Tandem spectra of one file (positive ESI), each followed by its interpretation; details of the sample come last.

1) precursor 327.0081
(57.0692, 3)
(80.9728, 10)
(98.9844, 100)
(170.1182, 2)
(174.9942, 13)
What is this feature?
Ion formula C9H19Cl3O4P+; adduct and structure open. RT 813 s.

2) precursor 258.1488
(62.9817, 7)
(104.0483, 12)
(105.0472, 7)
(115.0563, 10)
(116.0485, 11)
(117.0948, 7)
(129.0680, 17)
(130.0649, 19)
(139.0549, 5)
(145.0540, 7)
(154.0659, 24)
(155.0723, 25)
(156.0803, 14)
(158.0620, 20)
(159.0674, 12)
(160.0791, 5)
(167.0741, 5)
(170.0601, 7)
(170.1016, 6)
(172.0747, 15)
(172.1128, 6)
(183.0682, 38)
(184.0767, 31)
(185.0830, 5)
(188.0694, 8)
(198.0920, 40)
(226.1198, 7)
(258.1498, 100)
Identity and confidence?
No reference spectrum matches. Formula candidates: C16H20NO2+, score 0.91. If right, neutral C16H19NO2, [M+H]+. Assuming C16H20NO2+: main product ions: 198.0920 C13H12NO+, 184.0767 C12H10NO+, 172.1128 C12H14N+, 170.0601 C11H8NO+, 156.0803 C11H10N+, 154.0659 C11H8N+, 139.0549 C11H7+, 130.0649 C9H8N+. RT 762 s.

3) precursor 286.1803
(57.0789, 5)
(80.9480, 5)
(91.0551, 3) "C7H7+"
(99.0462, 3)
(107.0520, 4)
(115.0538, 3) "C9H7+"
(129.0675, 6)
(130.0659, 4) "C9H8N+"
(132.0792, 2)
(137.0429, 4)
(149.9920, 4)
(159.0672, 16) "C10H9NO+•"
(159.0912, 3)
(160.0762, 37) "C10H10NO+"
(160.1797, 3)
(161.0762, 3)
(170.0959, 2) "C12H12N+"
(171.1068, 2)
(174.0542, 9) "C10H8NO2+"
(176.0704, 3) "C10H10NO2+"
(179.9319, 4)
(188.0327, 3)
(244.1758, 2)
(245.1836, 4)
(245.8641, 2)
(251.1583, 5)
(270.1907, 3)
(286.1808, 100) "C18H24NO2+ (precursor)"
Identity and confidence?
C18H24NO2+; most likely C18H23NO2 as [M+H]+. No structure assigned. RT 789 s.

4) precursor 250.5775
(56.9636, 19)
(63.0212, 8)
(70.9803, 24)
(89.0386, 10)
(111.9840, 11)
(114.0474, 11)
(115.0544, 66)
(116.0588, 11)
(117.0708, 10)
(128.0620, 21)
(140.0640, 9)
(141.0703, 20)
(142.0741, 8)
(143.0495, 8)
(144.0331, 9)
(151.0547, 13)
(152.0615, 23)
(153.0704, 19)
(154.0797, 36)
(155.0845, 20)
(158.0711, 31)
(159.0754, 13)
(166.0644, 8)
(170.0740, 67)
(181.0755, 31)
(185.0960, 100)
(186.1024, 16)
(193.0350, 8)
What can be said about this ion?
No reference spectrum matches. Formula: undetermined. RT 758 s.

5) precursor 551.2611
(60.0794, 9)
(70.0642, 21) "C4H8N+"
(72.0796, 7)
(130.0504, 17) "C5H8NO3+"
(147.0751, 7)
(151.0685, 9)
(156.0810, 12) "C11H10N+"
(163.0628, 7)
(167.0613, 100) "C11H7N2+"
(168.0650, 24)
(185.0699, 29) "C9H7N5+•"
(195.0548, 28) "C12H7N2O+"
(213.0663, 7) "C12H9N2O2+"
(220.9310, 8)
(226.1070, 8) "C11H16NO4+"
(242.8998, 8)
(244.1309, 16)
(246.8744, 9)
(280.1448, 73) "C17H18N3O+"
(308.1406, 48) "C18H18N3O2+"
(309.1431, 16)
(364.1646, 10)
(371.6537, 10)
(409.1950, 14) "C18H27N5O6+•"
(467.7808, 9)
(482.2105, 8)
(522.3205, 11)
(544.3214, 10)
Annotation?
C28H35N6O6+; most likely C28H34N6O6 as [M+H]+. No structure assigned. RT 763 s.

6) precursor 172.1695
(55.0520, 6)
(57.0687, 18)
(67.0564, 6)
(69.0580, 6)
(70.0711, 7)
(71.0483, 8) "C4H7O+"
(72.0797, 6)
(74.0594, 19) "C3H8NO+ (C7H14 lost)"
(82.0656, 6) "C5H8N+ (C5H14O lost)"
(85.1009, 13) "C6H13+ (C4H9NO lost)"
(88.0755, 53) "C4H10NO+ (C6H12 lost)"
(89.0713, 5)
(89.0788, 6)
(95.0846, 9) "C7H11+ (C3H11NO lost)"
(100.0751, 6) "C5H10NO+ (C5H12 lost)"
(102.0920, 51) "C5H12NO+ (C5H10 lost)"
(111.0815, 6)
(116.0677, 7)
(116.1064, 6) "C6H14NO+ (C4H8 lost)"
(118.0640, 7)
(118.9231, 6)
(119.9614, 5)
(130.0521, 6)
(130.0663, 6)
(134.9787, 6)
(137.0401, 5)
(144.0686, 6)
(172.1701, 100) "C10H22NO+ (precursor)"
Best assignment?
C10H22NO+; most likely C10H21NO as [M+H]+. No structure assigned. RT 810 s.
Ranked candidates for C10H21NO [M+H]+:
- Decanamide, CCCCCCCCCC(N)=O, p=38%
- not listed, p=62%

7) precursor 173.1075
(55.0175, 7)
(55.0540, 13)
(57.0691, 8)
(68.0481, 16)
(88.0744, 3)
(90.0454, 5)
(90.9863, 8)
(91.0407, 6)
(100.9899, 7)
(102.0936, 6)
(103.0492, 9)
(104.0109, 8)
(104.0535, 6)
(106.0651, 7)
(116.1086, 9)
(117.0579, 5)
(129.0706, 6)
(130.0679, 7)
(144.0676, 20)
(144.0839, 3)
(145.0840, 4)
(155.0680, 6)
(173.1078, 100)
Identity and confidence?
Tentative composition C11H13N2+. RT 815 s.

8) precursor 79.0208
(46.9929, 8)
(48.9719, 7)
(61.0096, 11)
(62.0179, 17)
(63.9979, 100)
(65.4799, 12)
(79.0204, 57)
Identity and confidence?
[M+H]+ of C2H6OS, probably Dimethyl sulfoxide, C[S+](C)[O-]. RT 791 s.
Ranked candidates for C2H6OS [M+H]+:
- Dimethyl sulfoxide, C[S+](C)[O-], p=78%
- not listed, p=22%

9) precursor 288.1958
(55.0540, 2)
(70.0643, 3)
(110.0712, 4)
(116.0495, 2)
(116.0715, 2)
(120.0442, 4) "C7H6NO+"
(130.0644, 15) "C9H8N+"
(145.0529, 4)
(158.0600, 7) "C10H8NO+"
(159.0681, 40) "C10H9NO+•"
(160.0759, 9) "C10H10NO+"
(167.0616, 3)
(168.0803, 4)
(170.0597, 2)
(172.0765, 19) "C11H10NO+"
(173.0799, 4)
(183.0702, 7)
(184.0759, 24)
(185.0805, 3)
(198.0914, 13)
(199.0975, 3)
(270.1861, 100) "C18H24NO+ (H2O lost)"
(271.1897, 17)
(288.1974, 43) "C18H26NO2+ (precursor)"
Annotation?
Ion formula C18H26NO2+; adduct and structure open. A better scan would help confirm this. RT 761 s.

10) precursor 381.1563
(46.0648, 6) "C2H8N+"
(74.0599, 4) "C3H8NO+"
(77.0373, 15)
(84.0438, 3)
(105.0335, 100) "C7H5O+"
(105.0446, 13) "C6H5N2+"
(106.0357, 7)
(109.0997, 4)
(123.0788, 9)
(146.0353, 2)
(148.0580, 3)
(157.0633, 3)
(160.0510, 2)
(176.0657, 4)
(184.0870, 6) "C11H10N3+"
(188.0480, 4)
(190.0975, 3)
(195.1194, 4)
(207.0877, 3)
(219.0816, 3)
(231.1256, 3)
(232.1308, 3)
(244.1663, 7)
(273.1355, 9) "C14H17N4O2+"
(281.1411, 4)
(309.1757, 3)
(311.1577, 3)
(381.1530, 12) "C20H21N4O4+ (precursor)"
What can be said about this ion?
Tentative composition C20H21N4O4+. RT 768 s.

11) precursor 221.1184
(68.0561, 3)
(77.0384, 3)
(79.0520, 5)
(91.0541, 8) "C7H7+"
(93.0676, 3)
(101.0026, 2)
(103.0544, 12) "C8H7+"
(104.0628, 5)
(105.0425, 3)
(105.0685, 7)
(107.0485, 8) "C7H7O+"
(115.0540, 3)
(116.9292, 3)
(128.0625, 3)
(131.0488, 8) "C9H7O+ (C4H10O2 lost)"
(131.0855, 7) "C10H11+ (C3H6O3 lost)"
(132.0534, 3)
(141.0678, 3)
(145.0644, 9) "C10H9O+ (C3H8O2 lost)"
(146.0719, 4)
(151.1132, 2)
(161.0961, 100) "C11H13O+ (C2H4O2 lost)"
(162.0995, 11)
(165.0541, 2)
(175.1121, 11) "C12H15O+ (CH2O2 lost)"
(176.1142, 3)
(204.0793, 3)
(221.1184, 13) "C13H17O3+ (precursor)"
What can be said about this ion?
C13H17O3+; most likely C13H16O3 as [M+H]+. No structure assigned. RT 796 s.

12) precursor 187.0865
(51.0237, 17) "C4H3+"
(54.0107, 11)
(55.9356, 9)
(68.0483, 17)
(77.0380, 15) "C6H5+"
(91.0532, 19)
(104.0508, 11)
(115.0544, 33) "C9H7+ (C2H4N2O lost)"
(116.0506, 36)
(117.0450, 10) "C7H5N2+ (C4H6O lost)"
(117.0584, 20) "C8H7N+•"
(118.0655, 61) "C8H8N+ (C3H3NO lost)"
(120.0447, 14) "C7H6NO+ (C4H5N lost)"
(130.0282, 11)
(131.0585, 10)
(132.0456, 12)
(143.0596, 12) "C9H7N2+ (C2H4O lost)"
(143.0732, 30) "C10H9N+•"
(144.0436, 12) "C9H6NO+ (C2H5N lost)"
(144.0818, 28) "C10H10N+ (HNCO lost)"
(146.0610, 10) "C9H8NO+ (C2H3N lost)"
(154.0630, 14)
(159.0552, 9) "C9H7N2O+ (C2H4 lost)"
(169.0765, 37) "C11H9N2+ (H2O lost)"
(170.0590, 25)
(170.0854, 12)
(171.0922, 37)
(187.0872, 100) "C11H11N2O+ (precursor)"
What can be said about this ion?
[M+H]+ of C11H10N2O; best candidate, uncertain: Deoxyvasicinone, O=c1c2ccccc2nc2n1CCC2. A better scan would help confirm this. RT 794 s.
Ranked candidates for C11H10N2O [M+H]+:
- Deoxyvasicinone, O=c1c2ccccc2nc2n1CCC2, p=54%
- 2,3-dihydro-1H-pyrrolo[1,2-a]quinazolin-5-one, O=c1nc2n(c3ccccc13)CCC2, p=3%
- not listed, p=43%

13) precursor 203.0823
(53.0382, 5) "C4H5+"
(65.0369, 5)
(69.0699, 5)
(77.0382, 5) "C6H5+"
(79.0543, 6) "C6H7+"
(91.0522, 7)
(103.0555, 11)
(105.0450, 14) "C6H5N2+ (C5H6O2 lost)"
(105.0695, 8) "C8H9+ (C3H2N2O2 lost)"
(115.0537, 10) "C9H7+ (C2H4N2O2 lost)"
(116.0610, 5)
(121.0691, 8)
(128.0618, 7)
(130.0401, 8)
(131.0490, 11) "C9H7O+ (C2H4N2O lost)"
(133.1017, 13)
(145.0650, 20) "C10H9O+ (CH2N2O lost)"
(146.0727, 36) "C10H10O+•"
(147.0798, 10) "C10H11O+ (CN2O lost)"
(155.0614, 5) "C10H7N2+ (CH4O2 lost)"
(157.0770, 6) "C10H9N2+ (CH2O2 lost)"
(160.0513, 5)
(161.0959, 100)
(162.0987, 9)
(185.0715, 52) "C11H9N2O+ (H2O lost)"
(185.0950, 6)
(186.0738, 11)
(203.0824, 10) "C11H11N2O2+ (precursor)"
Which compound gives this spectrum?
Ion formula C11H11N2O2+; adduct and structure open. RT 795 s.

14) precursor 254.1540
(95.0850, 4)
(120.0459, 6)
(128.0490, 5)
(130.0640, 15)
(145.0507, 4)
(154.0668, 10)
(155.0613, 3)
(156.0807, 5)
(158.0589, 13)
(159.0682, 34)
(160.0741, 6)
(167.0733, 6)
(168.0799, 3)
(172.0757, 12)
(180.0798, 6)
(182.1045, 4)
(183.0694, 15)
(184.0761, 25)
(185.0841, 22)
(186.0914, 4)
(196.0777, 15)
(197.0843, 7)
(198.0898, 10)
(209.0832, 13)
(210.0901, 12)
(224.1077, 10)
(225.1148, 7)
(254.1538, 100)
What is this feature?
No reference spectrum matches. Formula candidates: C17H20NO+, score 0.83. If right, neutral C17H19NO, [M+H]+. Assuming C17H20NO+: fragments: 224.1077 C15H14NO+, 186.0914 C12H12NO+, 184.0761 C12H10NO+, 172.0757 C11H10NO+, 156.0807 C11H10N+, 128.0490 C9H6N+, 95.0850 C7H11+. Losses from the precursor: C5H8 to 186.0914. RT 784 s.

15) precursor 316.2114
(56.0487, 19) "C3H6N+"
(57.0695, 6) "C4H9+"
(69.0687, 8)
(71.0837, 11)
(74.0041, 6)
(74.0215, 9)
(74.0593, 100) "C3H8NO+"
(74.0904, 5)
(81.0692, 5) "C6H9+"
(102.0541, 27) "C4H8NO2+"
(116.0508, 12)
(120.0658, 29) "C4H10NO3+"
(137.0971, 7) "C9H13O+"
(144.0667, 7)
(154.0669, 6)
(155.1410, 8)
(156.1459, 6)
(181.0966, 7)
(197.1554, 26)
(198.1556, 7)
(212.8967, 5)
(240.1929, 8)
(261.0209, 6)
(275.0989, 6)
(299.1908, 9)
What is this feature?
Tentative composition C16H30NO5+. This ion alone may not settle the call. RT 786 s.

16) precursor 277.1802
(57.0696, 50) "C4H9+"
(81.0684, 6)
(91.0547, 6) "C7H7+"
(105.0690, 9)
(106.0791, 6)
(117.0690, 6)
(118.0772, 6)
(119.0584, 10)
(119.0848, 10) "C9H11+"
(129.0702, 8) "C10H9+"
(131.0860, 7) "C10H11+"
(142.0777, 12) "C11H10+•"
(147.0811, 7) "C10H11O+"
(153.0699, 11)
(157.1016, 7) "C12H13+"
(159.0799, 15) "C11H11O+"
(159.1165, 18) "C12H15+"
(163.1110, 6) "C11H15O+"
(177.0900, 20)
(177.1271, 9) "C12H17O+"
(179.1090, 11)
(183.1162, 6) "C14H15+ (C3H10O3 lost)"
(185.0003, 6)
(199.9314, 6)
(219.1389, 10) "C14H19O2+ (C3H6O lost)"
(221.1173, 40) "C13H17O3+ (C4H8 lost)"
(235.1693, 100) "C15H23O2+ (C2H2O lost)"
(236.1710, 19)
Best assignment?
C17H25O3+; most likely C17H24O3 as [M+H]+. No structure assigned. RT 794 s.
Ranked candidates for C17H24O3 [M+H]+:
- (2,6-ditert-butyl-4-formylphenyl) acetate, CC(=O)Oc1c(C(C)(C)C)cc(C=O)cc1C(C)(C)C, p=15%
- not listed, p=85%

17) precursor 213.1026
(84.9603, 5)
(88.1046, 4)
(90.9027, 6)
(93.0570, 4) "C6H7N+•"
(102.0458, 3) "C8H6+•"
(116.9325, 4)
(117.0725, 5)
(120.0506, 3)
(125.0716, 5) "C6H9N2O+ (C7H4 lost)"
(143.0770, 4)
(144.0804, 3) "C10H10N+ (C3H3NO lost)"
(149.1061, 4)
(166.9236, 2)
(167.0657, 4)
(169.0759, 32) "C11H9N2+ (C2H4O lost)"
(169.1035, 4)
(170.0843, 11) "C11H10N2+•"
(171.0786, 5)
(172.1722, 5)
(198.0792, 22) "C12H10N2O+•"
(213.1027, 100) "C13H13N2O+ (precursor)"
What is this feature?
C13H13N2O+; most likely C13H12N2O as [M+H]+. No structure assigned. RT 812 s.
Ranked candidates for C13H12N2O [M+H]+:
- Harmine, COc1ccc2c(c1)[nH]c1c(C)nccc12, p=43%
- 6-Methoxyharman, COc1ccc2[nH]c3c(C)nccc3c2c1, p=10%
- not listed, p=47%

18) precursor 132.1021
(56.9637, 6)
(57.0563, 7)
(62.9808, 5)
(69.0686, 11)
(72.0793, 5)
(85.0845, 5)
(86.0960, 100) "C5H12N+ (CH2O2 lost)"
(87.0987, 15)
(90.9877, 5)
(117.9312, 5)
(118.9831, 6)
(118.9947, 4)
Best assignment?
[M+H]+ of C6H13NO2; a weak lead is Leucine, CC(C)CC(N)C(=O)O or something close to it. Likely class: Carboxylic acids and derivatives. A better scan would help confirm this. RT 814 s.
Ranked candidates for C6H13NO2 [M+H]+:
- Leucine, CC(C)CC(N)C(=O)O, p=52%
- Isoleucine, CCC(C)C(N)C(=O)O, p=8%
- not listed, p=40%

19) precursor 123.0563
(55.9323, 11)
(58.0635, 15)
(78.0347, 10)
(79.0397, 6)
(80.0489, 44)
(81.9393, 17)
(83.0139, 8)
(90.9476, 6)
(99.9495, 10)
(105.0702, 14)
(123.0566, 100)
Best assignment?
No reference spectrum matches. Formula: undetermined. Losses from the precursor: CH3NO to 78.0347. Small ions: 80.0489 C5H6N+. RT 808 s.

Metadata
Sample origin: Pseudomonas aeruginosa
Mass spectrometer: timsTOF Pro
This injection: medium: LB medium; strain: isolate CH2690; method: reversed-phase C18 LC-MS, ESI positive, timsTOF Pro; material: bacterial cell pellet; extract: methanol; time: grown to OD600 about 2
Study: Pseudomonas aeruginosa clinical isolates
